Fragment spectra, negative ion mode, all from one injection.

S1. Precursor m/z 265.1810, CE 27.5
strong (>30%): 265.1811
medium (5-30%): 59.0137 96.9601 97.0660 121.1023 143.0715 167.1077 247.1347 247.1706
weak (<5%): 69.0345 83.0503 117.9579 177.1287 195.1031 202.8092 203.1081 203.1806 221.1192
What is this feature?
Tentatively the lipid FA 16:3;O (C16H26O3, [M-H]-). (p = 0.63).
Peaks: 59.0137: C2H3O2-; 69.0345: C4H5O-; 83.0503: C5H7O-; 97.0660: C6H9O-; 121.1023: C9H13-; 143.0715: C7H11O3-; 167.1077: C10H15O2-; 177.1287: C12H17O-; 195.1031: C11H15O3-; 203.1081: C13H15O2-; 203.1806: C15H23-; 221.1192: C13H17O3-; 247.1706: C16H23O2-; 265.1811: C16H25O3- precursor

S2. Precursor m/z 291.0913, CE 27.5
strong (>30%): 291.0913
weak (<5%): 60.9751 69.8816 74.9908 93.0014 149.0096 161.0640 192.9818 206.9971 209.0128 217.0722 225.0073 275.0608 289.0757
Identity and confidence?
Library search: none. Ranked ion formulas (unconfirmed): C12H19O6S- 0.62. If right, neutral C12H20O6S, [M-H]-. If C12H19O6S-: main product ions: 275.0608 C11H15O6S-, 217.0722 C9H13O6-, 209.0128 C6H9O6S-, 206.9971 C6H7O6S-, 192.9818 C5H5O6S-, 161.0640 C7H13O2S-, 149.0096 C4H5O6-, 93.0014 C2H5O2S-, 74.9908 C2H3OS-, 60.9751 CHOS-.

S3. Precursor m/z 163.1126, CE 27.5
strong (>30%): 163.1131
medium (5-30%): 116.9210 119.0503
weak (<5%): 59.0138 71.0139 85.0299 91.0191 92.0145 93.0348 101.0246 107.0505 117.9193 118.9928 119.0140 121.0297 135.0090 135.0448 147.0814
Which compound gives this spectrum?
Ion formula probably C11H15O-. This spectrum alone may not be enough to confirm it.

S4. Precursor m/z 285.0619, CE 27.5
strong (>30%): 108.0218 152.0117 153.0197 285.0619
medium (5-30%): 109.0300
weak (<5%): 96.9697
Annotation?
Tentatively O=C(O)c1cc(OC2OCC(O)C(O)C2O)ccc1O or a related isomer (C12H14O8, [M-H]-). Likely class: Organooxygen compounds. (p = 0.53).
Peaks: 108.0218: C6H4O2-•; 109.0300: C6H5O2-; 152.0117: C7H4O4-•; 153.0197: C7H5O4-; 285.0619: C12H13O8- precursor
Ranked candidates for C12H14O8 [M-H]-: O=C(O)c1cc(OC2OCC(O)C(O)C2O)ccc1O, p=41%; 2,3-dihydroxybenzoic acid, O=C(O)c1cccc(OC2OCC(O)C(O)C2O)c1O, p=4%; none of these, p=55%

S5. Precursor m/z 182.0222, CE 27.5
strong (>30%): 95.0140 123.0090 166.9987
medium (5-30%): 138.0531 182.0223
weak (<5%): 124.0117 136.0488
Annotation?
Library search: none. Ranked ion formulas (unconfirmed): C4H9NO5P- 0.63. If right, neutral C4H10NO5P, [M-H]-.

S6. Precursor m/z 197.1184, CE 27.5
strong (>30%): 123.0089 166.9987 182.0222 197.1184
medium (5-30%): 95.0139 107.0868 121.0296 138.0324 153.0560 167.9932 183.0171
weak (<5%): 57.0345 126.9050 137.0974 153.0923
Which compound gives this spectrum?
Ion formula probably C11H17O3-. This spectrum alone may not be enough to confirm it. Some main peaks are unassigned, so the spectrum may be mixed.

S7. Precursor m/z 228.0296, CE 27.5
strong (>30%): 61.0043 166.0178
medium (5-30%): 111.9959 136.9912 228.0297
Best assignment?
Composition C7H7ClN5O2-; not identified further.

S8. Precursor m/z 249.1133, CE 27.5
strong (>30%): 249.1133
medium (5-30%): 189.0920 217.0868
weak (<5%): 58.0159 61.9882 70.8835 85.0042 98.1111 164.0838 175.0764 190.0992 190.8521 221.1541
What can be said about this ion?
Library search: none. Ranked ion formulas (unconfirmed): C14H17O4- 0.85. If C14H17O4-: main product ions: 217.0868 C13H13O3-, 189.0920 C12H13O2-, 175.0764 C11H11O2-. Neutral losses: CH4O to 217.0868, C2H4O2 to 189.0920.

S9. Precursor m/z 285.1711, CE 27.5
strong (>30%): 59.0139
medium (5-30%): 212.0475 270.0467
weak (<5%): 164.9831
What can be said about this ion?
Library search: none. Ranked ion formulas (unconfirmed): C15H25O5- 0.78. If right, neutral C15H26O5, [M-H]-. Small ions: 59.0139 C2H3O2-.

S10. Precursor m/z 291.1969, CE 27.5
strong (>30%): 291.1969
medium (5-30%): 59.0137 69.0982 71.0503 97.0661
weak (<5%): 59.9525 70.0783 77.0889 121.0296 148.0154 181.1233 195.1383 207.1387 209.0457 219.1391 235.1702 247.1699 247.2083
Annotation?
Probably FA 18:4;O, C18H28O3, as [M-H]-. (p = 0.74).
Peaks: 59.0137: C2H3O2-; 71.0503: C4H7O-; 97.0661: C6H9O-; 121.0296: C7H5O2-; 181.1233: C11H17O2-; 207.1387: C13H19O2-; 219.1391: C14H19O2-; 235.1702: C15H23O2-; 247.1699: C16H23O2-; 291.1969: C18H27O3- precursor

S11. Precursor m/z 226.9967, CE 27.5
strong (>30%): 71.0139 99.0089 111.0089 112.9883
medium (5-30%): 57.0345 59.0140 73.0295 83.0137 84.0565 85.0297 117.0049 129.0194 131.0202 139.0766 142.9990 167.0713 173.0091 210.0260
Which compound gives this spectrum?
Likely formula C6H9ClO7 ([M-H]-, ion C6H8ClO7-). (p = 0.78).
Peaks: 57.0345: C3H5O-; 59.0140: C2H3O2-; 71.0139: C3H3O2-; 73.0295: C3H5O2-; 83.0137: C4H3O2-; 85.0297: C4H5O2-; 99.0089: C4H3O3-; 111.0089: C5H3O3-; 112.9883: C4HO4-; 129.0194: C5H5O4-; 142.9990: C5H3O5-; 173.0091: C6H5O6-
Ranked candidates: O=C1OC(C(O)CO)C2(O)OC12O as [M+Cl]-, p=8%; 5-[(1S)-1,2-dihydroxyethyl]-4-hydroperoxyoxolane-2,3-dione, O=C1OC(C(O)CO)C(OO)C1=O as [M+Cl]-, p=7%; 5-[(1S)-1,2-dihydroxyethyl]-3,3-dihydroxyoxolane-2,4-dione, O=C1OC(C(O)CO)C(=O)C1(O)O as [M+Cl]-, p=6%; O=C(O)C(O)C(O)C(Cl)C(O)C(=O)O as [M-H]- (in silico), p=4%; none of these, p=75%

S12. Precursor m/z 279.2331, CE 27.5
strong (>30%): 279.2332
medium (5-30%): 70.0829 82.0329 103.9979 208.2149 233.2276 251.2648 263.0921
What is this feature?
Composition C18H31O2-; not identified further.

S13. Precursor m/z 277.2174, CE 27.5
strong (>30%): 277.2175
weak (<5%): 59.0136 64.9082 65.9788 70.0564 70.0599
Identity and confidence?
Composition C18H29O2-; not identified further.

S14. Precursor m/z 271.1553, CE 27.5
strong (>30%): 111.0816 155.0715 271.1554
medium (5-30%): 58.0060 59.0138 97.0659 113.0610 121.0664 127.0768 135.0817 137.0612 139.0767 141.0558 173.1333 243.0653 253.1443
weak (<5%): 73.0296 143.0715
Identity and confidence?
Tentatively the lipid FA 14:2;O3 (C14H24O5, [M-H]-). (p = 0.54).
Peaks: 59.0138: C2H3O2-; 73.0296: C3H5O2-; 97.0659: C6H9O-; 111.0816: C7H11O-; 113.0610: C6H9O2-; 121.0664: C8H9O-; 127.0768: C7H11O2-; 135.0817: C9H11O-; 137.0612: C8H9O2-; 139.0767: C8H11O2-; 141.0558: C7H9O3-; 143.0715: C7H11O3-; 155.0715: C8H11O3-; 173.1333: C13H17-; 253.1443: C14H21O4-; 271.1554: C14H23O5- precursor

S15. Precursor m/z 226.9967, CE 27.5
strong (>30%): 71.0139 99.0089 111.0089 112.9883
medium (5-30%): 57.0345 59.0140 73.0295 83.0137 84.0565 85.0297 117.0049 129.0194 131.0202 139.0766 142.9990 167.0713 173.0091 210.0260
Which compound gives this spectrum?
Likely formula C6H9ClO7 ([M-H]-, ion C6H8ClO7-). (p = 0.78).
Peaks: 57.0345: C3H5O-; 59.0140: C2H3O2-; 71.0139: C3H3O2-; 73.0295: C3H5O2-; 83.0137: C4H3O2-; 85.0297: C4H5O2-; 99.0089: C4H3O3-; 111.0089: C5H3O3-; 112.9883: C4HO4-; 129.0194: C5H5O4-; 142.9990: C5H3O5-; 173.0091: C6H5O6-
Ranked candidates: O=C1OC(C(O)CO)C2(O)OC12O as [M+Cl]-, p=8%; 5-[(1S)-1,2-dihydroxyethyl]-4-hydroperoxyoxolane-2,3-dione, O=C1OC(C(O)CO)C(OO)C1=O as [M+Cl]-, p=7%; 5-[(1S)-1,2-dihydroxyethyl]-3,3-dihydroxyoxolane-2,4-dione, O=C1OC(C(O)CO)C(=O)C1(O)O as [M+Cl]-, p=6%; O=C(O)C(O)C(O)C(Cl)C(O)C(=O)O as [M-H]- (in silico), p=4%; none of these, p=75%

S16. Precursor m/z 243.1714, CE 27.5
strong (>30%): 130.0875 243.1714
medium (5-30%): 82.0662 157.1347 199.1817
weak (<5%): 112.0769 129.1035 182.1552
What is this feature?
Likely formula C12H24N2O3 ([M-H]-, ion C12H23N2O3-). Likely class: Carboxylic acids and derivatives. (p = 0.99).
Peaks: 82.0662: C5H8N-; 129.1035: C6H13N2O-; 130.0875: C6H12NO2-; 157.1347: C8H17N2O-; 182.1552: C11H20NO-; 199.1817: C11H23N2O-; 243.1714: C12H23N2O3- precursor
Ranked candidates for C12H24N2O3 [M-H]-: Leucylleucine, CC(C)CC(N)C(=O)NC(CC(C)C)C(=O)O, p=30%; H-Leu-Ile-OH, CCC(C)C(NC(=O)C(N)CC(C)C)C(=O)O, p=13%; H-Ile-Leu-OH, CCC(C)C(N)C(=O)NC(CC(C)C)C(=O)O, p=5%; Isoleucylisoleucine, CCC(C)C(N)C(=O)NC(C(=O)O)C(C)CC, p=4%; none of these, p=48%

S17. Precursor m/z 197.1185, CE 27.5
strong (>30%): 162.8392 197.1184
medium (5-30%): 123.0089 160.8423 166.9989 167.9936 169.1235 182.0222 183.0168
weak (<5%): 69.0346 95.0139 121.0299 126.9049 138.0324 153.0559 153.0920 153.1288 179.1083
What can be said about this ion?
Composition C11H17O3-; not identified further.

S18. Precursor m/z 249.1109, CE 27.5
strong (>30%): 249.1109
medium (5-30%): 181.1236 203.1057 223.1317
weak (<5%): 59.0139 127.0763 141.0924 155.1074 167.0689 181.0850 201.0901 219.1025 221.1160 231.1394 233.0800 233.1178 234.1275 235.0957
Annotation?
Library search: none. No confident formula. Neutral losses: CO to 221.1160, CH2O2 to 203.1057. Small ions: 141.0924 C8H13O2-, 127.0763 C7H11O2-.

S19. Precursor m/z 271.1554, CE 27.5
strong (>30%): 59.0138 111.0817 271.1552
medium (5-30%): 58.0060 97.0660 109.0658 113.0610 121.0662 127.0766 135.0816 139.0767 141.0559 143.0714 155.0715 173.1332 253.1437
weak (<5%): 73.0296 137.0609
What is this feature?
Tentatively the lipid FA 14:2;O3 (C14H24O5, [M-H]-). (p = 0.54).
Peaks: 59.0138: C2H3O2-; 73.0296: C3H5O2-; 97.0660: C6H9O-; 109.0658: C7H9O-; 111.0817: C7H11O-; 113.0610: C6H9O2-; 121.0662: C8H9O-; 127.0766: C7H11O2-; 135.0816: C9H11O-; 137.0609: C8H9O2-; 139.0767: C8H11O2-; 141.0559: C7H9O3-; 143.0714: C7H11O3-; 155.0715: C8H11O3-; 173.1332: C13H17-; 271.1552: C14H23O5- precursor

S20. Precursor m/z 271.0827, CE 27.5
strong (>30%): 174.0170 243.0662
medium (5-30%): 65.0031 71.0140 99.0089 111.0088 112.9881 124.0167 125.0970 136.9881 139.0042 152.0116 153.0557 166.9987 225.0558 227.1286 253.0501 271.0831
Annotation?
Ion formula probably C12H15O7-. (p = 0.53).
Peaks: 65.0031: C4HO-; 71.0140: C3H3O2-; 99.0089: C4H3O3-; 111.0088: C5H3O3-; 112.9881: C4HO4-; 124.0167: C6H4O3-•; 125.0970: C8H13O-; 152.0116: C7H4O4-•; 153.0557: C8H9O3-; 174.0170: C6H6O6-•; 271.0831: C12H15O7- precursor

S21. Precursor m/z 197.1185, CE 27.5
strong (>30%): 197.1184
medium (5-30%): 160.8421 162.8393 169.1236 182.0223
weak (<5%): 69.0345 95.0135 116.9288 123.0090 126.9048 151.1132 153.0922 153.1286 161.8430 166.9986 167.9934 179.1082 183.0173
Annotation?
Composition C11H17O3-; not identified further.

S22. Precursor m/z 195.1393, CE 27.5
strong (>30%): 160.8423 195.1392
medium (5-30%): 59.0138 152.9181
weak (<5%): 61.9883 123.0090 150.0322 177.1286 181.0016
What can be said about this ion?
Composition C12H19O2-; not identified further.

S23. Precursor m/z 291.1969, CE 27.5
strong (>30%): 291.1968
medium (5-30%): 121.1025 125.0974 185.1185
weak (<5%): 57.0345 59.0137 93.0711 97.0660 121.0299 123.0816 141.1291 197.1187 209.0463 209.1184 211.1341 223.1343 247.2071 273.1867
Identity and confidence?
Probably FA 18:4;O, C18H28O3, as [M-H]-. (p = 0.81).
Peaks: 57.0345: C3H5O-; 59.0137: C2H3O2-; 93.0711: C7H9-; 97.0660: C6H9O-; 121.0299: C7H5O2-; 121.1025: C9H13-; 123.0816: C8H11O-; 125.0974: C8H13O-; 141.1291: C9H17O-; 185.1185: C10H17O3-; 197.1187: C11H17O3-; 209.1184: C12H17O3-; 211.1341: C12H19O3-; 223.1343: C13H19O3-; 247.2071: C17H27O-; 273.1867: C18H25O2-; 291.1968: C18H27O3- precursor

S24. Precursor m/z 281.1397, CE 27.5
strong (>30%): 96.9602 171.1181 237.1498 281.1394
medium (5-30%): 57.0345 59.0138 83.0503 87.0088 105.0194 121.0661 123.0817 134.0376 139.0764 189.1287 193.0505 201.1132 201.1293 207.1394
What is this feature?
Likely formula C15H22O5 ([M-H]-, ion C15H21O5-). Likely class: Prenol lipids. (p = 0.93).
Peaks: 57.0345: C3H5O-; 59.0138: C2H3O2-; 83.0503: C5H7O-; 87.0088: C3H3O3-; 105.0194: C3H5O4-; 121.0661: C8H9O-; 123.0817: C8H11O-; 134.0376: C8H6O2-•; 139.0764: C8H11O2-; 171.1181: C13H15-; 189.1287: C13H17O-; 193.0505: C10H9O4-; 201.1132: C10H17O4-; 201.1293: C14H17O-; 207.1394: C13H19O2-; 237.1498: C14H21O3-; 281.1394: C15H21O5- precursor
Ranked candidates for C15H22O5 [M-H]-: CC(C=CC1(O)C2(C)COC1(C)CC(O)C2)=CC(=O)O, p=43%; CC(C=CC1CC2(CO2)CC(CC(=O)O)O1)=CCCO, p=9%; none of these, p=48%

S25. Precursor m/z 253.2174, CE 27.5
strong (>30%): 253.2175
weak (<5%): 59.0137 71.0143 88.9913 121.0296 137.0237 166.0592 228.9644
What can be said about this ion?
Composition C16H29O2-; not identified further.

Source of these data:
Study organism: Leonurus japonicus
MS platform: Q Exactive
Data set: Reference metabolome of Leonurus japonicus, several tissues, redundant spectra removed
